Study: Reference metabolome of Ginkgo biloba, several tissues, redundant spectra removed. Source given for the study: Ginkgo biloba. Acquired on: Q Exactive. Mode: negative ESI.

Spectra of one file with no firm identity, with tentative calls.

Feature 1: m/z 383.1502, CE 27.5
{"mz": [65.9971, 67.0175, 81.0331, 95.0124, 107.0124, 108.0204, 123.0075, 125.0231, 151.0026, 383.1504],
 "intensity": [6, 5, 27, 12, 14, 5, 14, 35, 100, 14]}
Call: Ion C22H23O6-, likely [M-H]- of C22H24O6; structure open.

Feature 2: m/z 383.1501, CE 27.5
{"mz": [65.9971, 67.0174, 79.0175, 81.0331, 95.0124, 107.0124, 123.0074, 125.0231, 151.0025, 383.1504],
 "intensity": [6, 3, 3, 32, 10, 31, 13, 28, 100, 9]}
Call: Ion C22H23O6-, likely [M-H]- of C22H24O6; structure open.

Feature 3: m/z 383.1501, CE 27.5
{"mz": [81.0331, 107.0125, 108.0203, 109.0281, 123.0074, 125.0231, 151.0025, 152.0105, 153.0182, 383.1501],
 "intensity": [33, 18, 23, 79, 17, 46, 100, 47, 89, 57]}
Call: Ion C22H23O6-, likely [M-H]- of C22H24O6; structure open.

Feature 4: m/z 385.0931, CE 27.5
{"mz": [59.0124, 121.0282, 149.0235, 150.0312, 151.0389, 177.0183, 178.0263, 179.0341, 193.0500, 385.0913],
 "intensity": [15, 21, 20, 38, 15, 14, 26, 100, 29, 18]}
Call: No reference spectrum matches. Formula: undetermined. Small ions: 150.0312 C6H4N3O2-.

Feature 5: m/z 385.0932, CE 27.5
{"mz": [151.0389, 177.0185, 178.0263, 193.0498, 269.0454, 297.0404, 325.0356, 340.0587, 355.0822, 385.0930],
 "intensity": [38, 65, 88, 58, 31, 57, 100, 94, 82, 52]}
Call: Ion C20H17O8-, likely [M-H]- of C20H18O8; structure open.
Possible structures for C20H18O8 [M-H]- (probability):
  0.21 beta-Rhodomycinone, CCC1(O)CC(O)c2c(O)c3c(c(O)c2C1O)C(=O)c1cccc(O)c1C3=O
  0.79 not listed
Peak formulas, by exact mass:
  385.0930: C20H17O8- precursor
  355.0822: C19H15O7- (CH2O lost)
  340.0587: C18H12O7-•
  325.0356: C17H9O7- (C3H8O lost)
  297.0404: C16H9O6- (C4H8O2 lost)
  269.0454: C15H9O5- (C5H8O3 lost)

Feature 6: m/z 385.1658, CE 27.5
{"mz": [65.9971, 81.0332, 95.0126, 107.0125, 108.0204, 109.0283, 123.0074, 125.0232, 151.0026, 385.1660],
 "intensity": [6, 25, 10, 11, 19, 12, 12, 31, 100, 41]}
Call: Ion C22H25O6-, likely [M-H]- of C22H26O6; structure open.

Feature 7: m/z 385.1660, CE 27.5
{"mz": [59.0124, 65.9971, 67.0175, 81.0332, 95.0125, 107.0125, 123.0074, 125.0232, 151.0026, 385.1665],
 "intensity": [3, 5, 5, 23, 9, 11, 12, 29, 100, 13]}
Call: Ion C22H25O6-, likely [M-H]- of C22H26O6; structure open.

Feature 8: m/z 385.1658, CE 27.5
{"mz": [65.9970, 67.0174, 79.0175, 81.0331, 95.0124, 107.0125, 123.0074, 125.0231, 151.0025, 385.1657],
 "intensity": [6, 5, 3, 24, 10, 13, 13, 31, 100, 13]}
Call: Ion C22H25O6-, likely [M-H]- of C22H26O6; structure open.
